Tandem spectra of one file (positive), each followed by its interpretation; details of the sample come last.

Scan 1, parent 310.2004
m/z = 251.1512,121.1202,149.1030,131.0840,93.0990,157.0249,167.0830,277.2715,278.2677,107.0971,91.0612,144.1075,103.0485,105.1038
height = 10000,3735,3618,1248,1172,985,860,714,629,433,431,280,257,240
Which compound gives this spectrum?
Best ion formula, uncertain: C15H29NNaO4+. Another ion of the same compound would help confirm this. Confidence 0.80. tR 10.4 min.

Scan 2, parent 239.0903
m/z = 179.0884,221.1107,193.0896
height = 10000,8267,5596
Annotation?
Best ion formula, uncertain: C12H15O5+. This scan alone may not settle the call. Much of the strong signal is not assigned to this ion. tR 10.4 min.

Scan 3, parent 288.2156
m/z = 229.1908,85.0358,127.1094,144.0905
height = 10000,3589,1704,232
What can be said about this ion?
Best ion formula, uncertain: C15H30NO4+. This scan alone may not settle the call. Much of the strong signal is not assigned to this ion. tR 10.4 min.

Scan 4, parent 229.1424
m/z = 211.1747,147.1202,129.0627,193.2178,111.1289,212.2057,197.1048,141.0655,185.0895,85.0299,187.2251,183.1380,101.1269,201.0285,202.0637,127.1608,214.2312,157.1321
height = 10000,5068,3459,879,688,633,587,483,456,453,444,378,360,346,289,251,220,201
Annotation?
Best ion formula, uncertain: C12H21O4+. This scan alone may not settle the call. Much of the strong signal is not assigned to this ion. tR 10.5 min.

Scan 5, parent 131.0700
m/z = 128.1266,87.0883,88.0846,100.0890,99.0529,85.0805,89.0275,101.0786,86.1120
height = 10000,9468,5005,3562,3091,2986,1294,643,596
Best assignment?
Best ion formula, uncertain: C6H11O3+. Much of the strong signal is not assigned to this ion. tR 10.5 min.

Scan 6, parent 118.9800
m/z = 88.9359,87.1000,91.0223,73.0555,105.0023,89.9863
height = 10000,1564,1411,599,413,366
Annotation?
Reads as inorganic or metal-containing ion. This scan alone may not settle the call. Confidence 0.78. tR 10.8 min.

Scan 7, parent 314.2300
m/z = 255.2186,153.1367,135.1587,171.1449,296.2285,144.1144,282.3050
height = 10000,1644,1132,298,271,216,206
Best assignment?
Best ion formula, uncertain: C17H32NO4+. This scan alone may not settle the call. Confidence 0.72. tR 10.9 min.

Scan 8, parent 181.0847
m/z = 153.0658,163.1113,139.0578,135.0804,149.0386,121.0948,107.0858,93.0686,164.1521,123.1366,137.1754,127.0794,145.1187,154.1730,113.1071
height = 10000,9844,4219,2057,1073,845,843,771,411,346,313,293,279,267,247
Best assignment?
Best ion formula, uncertain: C10H13O3+. This scan alone may not settle the call. Much of the strong signal is not assigned to this ion. tR 11.1 min.

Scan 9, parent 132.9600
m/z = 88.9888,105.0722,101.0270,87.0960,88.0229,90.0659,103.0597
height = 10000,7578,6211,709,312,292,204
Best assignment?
Reads as inorganic or metal-containing ion. This scan alone may not settle the call. Confidence 0.78. tR 11.2 min.

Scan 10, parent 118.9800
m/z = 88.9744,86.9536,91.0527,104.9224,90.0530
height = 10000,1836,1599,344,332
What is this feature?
Reads as inorganic or metal-containing ion. Confidence 0.65. tR 11.3 min.

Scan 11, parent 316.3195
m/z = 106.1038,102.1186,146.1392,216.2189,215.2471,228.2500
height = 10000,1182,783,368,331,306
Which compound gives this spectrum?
Best ion formula, uncertain: C19H42NO2+. This scan alone may not settle the call. Much of the strong signal is not assigned to this ion. tR 11.3 min.

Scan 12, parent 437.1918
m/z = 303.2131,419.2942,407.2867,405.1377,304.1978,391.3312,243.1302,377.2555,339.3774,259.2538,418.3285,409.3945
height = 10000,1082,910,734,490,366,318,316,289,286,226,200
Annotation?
Best ion formula, uncertain: C24H30NaO6+. Another ion of the same compound would help confirm this. Confidence 0.74. tR 11.5 min.

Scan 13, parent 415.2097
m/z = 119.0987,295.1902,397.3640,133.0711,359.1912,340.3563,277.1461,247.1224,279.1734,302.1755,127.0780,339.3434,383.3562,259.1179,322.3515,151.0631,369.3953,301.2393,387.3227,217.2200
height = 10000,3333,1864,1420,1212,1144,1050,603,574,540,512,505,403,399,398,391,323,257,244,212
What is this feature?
Best ion formula, uncertain: C24H31O6+. This scan alone may not settle the call. Much of the strong signal is not assigned to this ion. tR 11.6 min.

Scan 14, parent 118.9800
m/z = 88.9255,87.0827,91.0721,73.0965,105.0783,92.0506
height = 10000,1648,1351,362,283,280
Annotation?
Reads as inorganic or metal-containing ion. This scan alone may not settle the call. Confidence 0.78. tR 11.6 min.

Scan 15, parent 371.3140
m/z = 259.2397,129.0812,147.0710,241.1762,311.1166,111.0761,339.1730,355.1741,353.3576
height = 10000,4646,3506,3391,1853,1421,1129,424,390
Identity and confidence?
Best ion formula, uncertain: C22H43O4+. This scan alone may not settle the call. Much of the strong signal is not assigned to this ion. tR 11.7 min.

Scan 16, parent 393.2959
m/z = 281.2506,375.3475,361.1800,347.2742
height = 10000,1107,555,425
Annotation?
Best ion formula, uncertain: C22H42NaO4+. Another ion of the same compound would help confirm this. Much of the strong signal is not assigned to this ion. tR 11.7 min.

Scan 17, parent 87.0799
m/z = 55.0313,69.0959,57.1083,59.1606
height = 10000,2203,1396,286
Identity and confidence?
Best ion formula, uncertain: C5H11O+. This scan alone may not settle the call. Much of the strong signal is not assigned to this ion. tR 11.8 min.

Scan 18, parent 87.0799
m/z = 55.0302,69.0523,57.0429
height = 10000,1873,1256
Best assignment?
Ion formula C5H11O+; adduct and structure open. This scan alone may not settle the call. Much of the strong signal is not assigned to this ion. tR 11.8 min.

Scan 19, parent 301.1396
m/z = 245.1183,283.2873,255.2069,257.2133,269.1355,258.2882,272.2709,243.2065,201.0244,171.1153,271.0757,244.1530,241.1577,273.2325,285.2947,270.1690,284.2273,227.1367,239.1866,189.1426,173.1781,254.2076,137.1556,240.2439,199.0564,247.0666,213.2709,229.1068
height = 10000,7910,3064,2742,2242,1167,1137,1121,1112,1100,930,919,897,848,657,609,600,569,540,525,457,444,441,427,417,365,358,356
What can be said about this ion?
Best ion formula, uncertain: C16H22NaO4+. Another ion of the same compound would help confirm this. Much of the strong signal is not assigned to this ion. tR 11.9 min.

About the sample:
Species: Homo sapiens
Acquired on: LTQ Orbitrap Velos (Thermo Scientific)
Preparation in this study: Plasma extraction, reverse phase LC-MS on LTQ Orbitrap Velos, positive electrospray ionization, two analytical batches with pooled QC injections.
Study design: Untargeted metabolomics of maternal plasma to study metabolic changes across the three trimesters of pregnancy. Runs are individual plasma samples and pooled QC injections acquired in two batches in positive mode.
This injection: material: maternal plasma
Dataset: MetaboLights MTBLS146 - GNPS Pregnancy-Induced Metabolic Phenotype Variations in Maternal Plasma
Keywords: Homo sapiens
Repository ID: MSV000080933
